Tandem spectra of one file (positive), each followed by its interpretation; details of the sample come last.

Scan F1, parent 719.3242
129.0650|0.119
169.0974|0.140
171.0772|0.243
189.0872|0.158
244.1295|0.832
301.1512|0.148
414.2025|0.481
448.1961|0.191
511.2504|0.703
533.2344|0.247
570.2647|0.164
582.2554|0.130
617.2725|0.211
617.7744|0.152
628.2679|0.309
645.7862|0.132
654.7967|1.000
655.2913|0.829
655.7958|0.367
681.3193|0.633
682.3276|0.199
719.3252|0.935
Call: Small ions: 129.0650 C5H9N2O2+. No confident formula. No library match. Observed at 2.2 min.

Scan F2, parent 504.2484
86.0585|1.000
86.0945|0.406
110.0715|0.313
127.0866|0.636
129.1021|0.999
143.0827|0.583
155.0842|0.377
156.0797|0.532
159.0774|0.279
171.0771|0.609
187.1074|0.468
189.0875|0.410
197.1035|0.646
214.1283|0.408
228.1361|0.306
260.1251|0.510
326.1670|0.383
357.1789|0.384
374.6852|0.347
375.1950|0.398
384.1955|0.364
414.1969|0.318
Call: Small ions: 156.0797 C11H10N+, 129.1021 C6H13N2O+, 127.0866 C6H11N2O+. No confident formula. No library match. Observed at 2.3 min.

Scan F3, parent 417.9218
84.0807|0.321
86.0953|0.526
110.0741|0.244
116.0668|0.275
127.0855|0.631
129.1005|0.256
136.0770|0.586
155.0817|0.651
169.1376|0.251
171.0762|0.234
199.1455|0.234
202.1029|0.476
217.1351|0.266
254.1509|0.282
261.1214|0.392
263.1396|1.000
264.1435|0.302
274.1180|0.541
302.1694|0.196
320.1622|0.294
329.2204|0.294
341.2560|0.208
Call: Small ions: 171.0762 C7H11N2O3+, 84.0807 C5H10N+. Possible markers: 84.0807 (lysine or pipecolate immonium). No confident formula. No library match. Observed at 2.6 min.

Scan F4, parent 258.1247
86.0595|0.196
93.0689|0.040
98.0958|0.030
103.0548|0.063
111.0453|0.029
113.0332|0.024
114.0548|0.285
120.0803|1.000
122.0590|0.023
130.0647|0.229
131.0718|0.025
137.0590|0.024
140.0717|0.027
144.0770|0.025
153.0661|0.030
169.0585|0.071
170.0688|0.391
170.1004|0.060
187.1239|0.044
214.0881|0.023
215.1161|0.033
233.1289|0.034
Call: Small ions: 130.0647 C9H8N+, 120.0803 C8H10N+, 114.0548 C5H8NO2+, 103.0548 C8H7+, 86.0595 C4H8NO+. Possible markers: 130.0647 (indole methylene), 120.0803 (phenylalanine immonium). No confident formula. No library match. Observed at 2.6 min.

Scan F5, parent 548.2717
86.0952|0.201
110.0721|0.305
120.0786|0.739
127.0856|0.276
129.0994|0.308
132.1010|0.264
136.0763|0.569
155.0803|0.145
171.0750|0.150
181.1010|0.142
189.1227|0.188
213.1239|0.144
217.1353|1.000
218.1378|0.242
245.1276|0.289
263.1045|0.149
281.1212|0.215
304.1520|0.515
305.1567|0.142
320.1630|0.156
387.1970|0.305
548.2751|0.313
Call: Small ions: 136.0763 C8H10NO+. Possible markers: 136.0763 (tyrosine immonium). No confident formula. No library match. Observed at 2.6 min.

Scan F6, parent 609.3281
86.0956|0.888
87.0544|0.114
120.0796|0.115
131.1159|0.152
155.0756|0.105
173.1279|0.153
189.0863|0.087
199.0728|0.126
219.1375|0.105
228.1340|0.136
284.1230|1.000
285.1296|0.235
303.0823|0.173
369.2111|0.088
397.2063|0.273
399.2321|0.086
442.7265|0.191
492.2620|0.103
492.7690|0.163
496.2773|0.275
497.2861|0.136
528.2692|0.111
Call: Small ions: 87.0544 C3H7N2O+, 86.0956 C5H12N+. Possible markers: 86.0956 (leucine or isoleucine immonium). No confident formula. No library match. Observed at 3.0 min.

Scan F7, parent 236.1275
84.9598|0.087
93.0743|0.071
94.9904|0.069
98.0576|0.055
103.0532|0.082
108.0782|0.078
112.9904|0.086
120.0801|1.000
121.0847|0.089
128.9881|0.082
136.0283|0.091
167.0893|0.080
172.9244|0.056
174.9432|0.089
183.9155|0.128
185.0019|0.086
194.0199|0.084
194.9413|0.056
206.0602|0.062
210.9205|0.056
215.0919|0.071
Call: Ion C13H18NO3+, likely [M+H]+ of C13H17NO3; structure open. Observed at 3.4 min.
Chance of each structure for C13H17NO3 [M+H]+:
Phe-C4:0, CCCC(=O)NC(Cc1ccccc1)C(=O)O 10%
2-(2-methylpropanoylamino)-3-phenylpropanoic acid, CC(C)C(=O)NC(Cc1ccccc1)C(=O)O 5%
other 85%
Annotated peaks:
120.0801: C8H10N+ (C5H8O3 lost)
103.0532: C8H7+ (C5H11NO3 lost)

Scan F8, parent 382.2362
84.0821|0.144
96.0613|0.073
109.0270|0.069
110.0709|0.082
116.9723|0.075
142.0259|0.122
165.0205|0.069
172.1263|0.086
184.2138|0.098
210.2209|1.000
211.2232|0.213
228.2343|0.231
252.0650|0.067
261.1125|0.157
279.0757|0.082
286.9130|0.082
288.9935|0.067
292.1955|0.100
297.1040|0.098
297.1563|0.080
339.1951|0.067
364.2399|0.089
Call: Ion formula probably C17H37NO6P+. Observed at 4.9 min.
Annotated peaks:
210.2209: C14H28N+ (C3H9O6P lost)
142.0259: C2H9NO4P+

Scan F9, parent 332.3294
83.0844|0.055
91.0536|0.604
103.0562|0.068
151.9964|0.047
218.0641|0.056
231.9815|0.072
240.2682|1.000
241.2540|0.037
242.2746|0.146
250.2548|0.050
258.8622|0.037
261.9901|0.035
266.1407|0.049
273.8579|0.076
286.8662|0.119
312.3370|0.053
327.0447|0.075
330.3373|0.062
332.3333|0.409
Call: Tentatively Benzyl-dimethyl-tetradecylammonium, CCCCCCCCCCCCCC[N+](C)(C)Cc1ccccc1 or a related isomer (C23H42N, [M]+). Likely class: Benzene and substituted derivatives. A better scan would help confirm this. Observed at 6.2 min.
Chance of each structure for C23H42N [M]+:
Benzyl-dimethyl-tetradecylammonium, CCCCCCCCCCCCCC[N+](C)(C)Cc1ccccc1 51%
benzyl-dodecyl-methyl-propylazanium, CCCCCCCCCCCC[N+](C)(CCC)Cc1ccccc1 8%
other 41%
Annotated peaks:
332.3333: C23H42N+ (precursor)
240.2682: C16H34N+ (C7H8 lost)
91.0536: C7H7+
83.0844: C6H11+

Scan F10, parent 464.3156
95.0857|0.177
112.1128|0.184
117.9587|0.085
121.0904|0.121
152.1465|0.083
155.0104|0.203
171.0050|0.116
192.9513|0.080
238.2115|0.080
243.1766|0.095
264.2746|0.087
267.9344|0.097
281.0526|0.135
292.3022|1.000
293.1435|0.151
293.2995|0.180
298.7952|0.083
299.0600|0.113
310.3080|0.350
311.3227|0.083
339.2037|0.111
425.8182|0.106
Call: Small ions: 112.1128 C7H14N+, 95.0857 C7H11+. No confident formula. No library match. Observed at 6.4 min.

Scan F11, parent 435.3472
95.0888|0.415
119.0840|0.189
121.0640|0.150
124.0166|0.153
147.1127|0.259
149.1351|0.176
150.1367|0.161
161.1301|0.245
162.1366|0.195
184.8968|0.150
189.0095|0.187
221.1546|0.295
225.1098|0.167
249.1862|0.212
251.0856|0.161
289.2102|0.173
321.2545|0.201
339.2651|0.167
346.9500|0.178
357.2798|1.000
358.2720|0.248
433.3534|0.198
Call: Ion formula probably C27H47O4+. Some main peaks are unassigned, so the spectrum may be mixed. Observed at 6.9 min.

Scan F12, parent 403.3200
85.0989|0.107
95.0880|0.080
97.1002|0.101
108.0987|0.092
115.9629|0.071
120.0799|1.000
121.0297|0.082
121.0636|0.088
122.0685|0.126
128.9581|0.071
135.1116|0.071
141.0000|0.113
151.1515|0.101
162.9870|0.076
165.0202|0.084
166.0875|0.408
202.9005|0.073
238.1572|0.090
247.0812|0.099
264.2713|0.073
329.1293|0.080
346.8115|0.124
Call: Small ions: 120.0799 C8H10N+, 97.1002 C7H13+. Possible markers: 120.0799 (phenylalanine immonium). No confident formula. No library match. Observed at 7.0 min.

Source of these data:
Sample origin: Fusobacterium periodonticum
MS platform: maXis
Preparation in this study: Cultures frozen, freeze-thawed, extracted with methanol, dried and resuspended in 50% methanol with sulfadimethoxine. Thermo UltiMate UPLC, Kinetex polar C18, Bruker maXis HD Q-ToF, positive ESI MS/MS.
Material: bacterial culture
Time: 72 h anaerobic incubation
Strain: Fusobacterium periodonticum 1_A_54/D10
Medium: fecal culture medium with bile salts
Extract: methanol
Method: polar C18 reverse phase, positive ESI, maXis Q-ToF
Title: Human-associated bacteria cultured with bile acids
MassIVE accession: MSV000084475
